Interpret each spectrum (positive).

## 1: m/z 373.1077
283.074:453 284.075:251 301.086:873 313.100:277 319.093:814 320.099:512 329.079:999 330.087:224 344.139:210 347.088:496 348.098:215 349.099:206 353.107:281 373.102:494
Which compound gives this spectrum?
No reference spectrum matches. Ranked ion formulas (unconfirmed): C15H21N2O7S+ (87% of fragment height). Retention 3.8 min.

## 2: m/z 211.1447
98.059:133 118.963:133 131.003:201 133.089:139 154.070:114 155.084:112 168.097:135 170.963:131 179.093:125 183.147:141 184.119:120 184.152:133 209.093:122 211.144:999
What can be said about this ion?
Best ion formula, uncertain: C11H19N2O2+. The call may need more than this one scan. Retention 0.7 min.

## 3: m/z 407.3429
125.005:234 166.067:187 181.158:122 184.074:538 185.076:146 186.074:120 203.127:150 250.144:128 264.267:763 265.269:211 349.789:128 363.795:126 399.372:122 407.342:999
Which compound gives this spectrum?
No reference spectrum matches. No confident formula. Retention 11.5 min.

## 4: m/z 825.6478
95.089:157 146.982:179 184.072:999 305.979:214 471.279:150[C23H45NaO6P+] 473.292:172 494.588:139 657.583:176 749.495:172 766.575:291[C42H82NNaO7P+ loss of C3H9N] 809.667:172 814.703:260 823.632:132 825.652:269[C45H91N2NaO7P+ precursor]
Best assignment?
Best ion formula, uncertain: C45H91N2NaO7P+. Another ion of the same compound would help confirm this. Estimated probability 0.67. Retention 12.8 min.

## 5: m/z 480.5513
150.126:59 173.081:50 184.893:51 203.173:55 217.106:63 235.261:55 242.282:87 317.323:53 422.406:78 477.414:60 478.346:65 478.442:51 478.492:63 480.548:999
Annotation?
Best ion formula, uncertain: C33H70N+. Retention 14.4 min.

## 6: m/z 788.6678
98.980:104 135.011:96 184.072:999 185.077:119 250.182:93[C15H24NO2+] 262.925:110 294.868:102 323.213:108 339.313:117 603.535:132 605.547:96 658.584:110 696.873:94 788.666:157[C44H91N3O6P+ precursor]
What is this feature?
C44H91N3O6P+; most likely C44H87N2O6P as [M+NH4]+. No structure assigned. Estimated probability 0.75. Retention 11.3 min.

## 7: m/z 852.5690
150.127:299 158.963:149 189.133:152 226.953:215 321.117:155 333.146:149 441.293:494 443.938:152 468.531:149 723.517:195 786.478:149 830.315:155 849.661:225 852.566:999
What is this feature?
Best ion formula, uncertain: C45H84NNaO10P+. Another ion of the same compound would help confirm this. Retention 13.7 min.

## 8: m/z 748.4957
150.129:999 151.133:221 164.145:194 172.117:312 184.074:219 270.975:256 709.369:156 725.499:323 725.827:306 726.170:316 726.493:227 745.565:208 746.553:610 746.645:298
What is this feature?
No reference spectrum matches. No confident formula. Low-mass fragments fit 164.145 C11H18N+, 150.129 C10H16N+. Retention 14.4 min.

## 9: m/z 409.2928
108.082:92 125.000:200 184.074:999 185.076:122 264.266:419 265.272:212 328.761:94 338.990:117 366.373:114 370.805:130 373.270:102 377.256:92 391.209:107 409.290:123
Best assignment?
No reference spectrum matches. No confident formula. Neutral losses: 2 H2O to 373.270. Low-mass fragments fit 108.082 C7H10N+. Retention 11.1 min.

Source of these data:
Source given for the study: mixed oral bacterial isolates
Acquired on: maXis
Material: biofilm extract
Study: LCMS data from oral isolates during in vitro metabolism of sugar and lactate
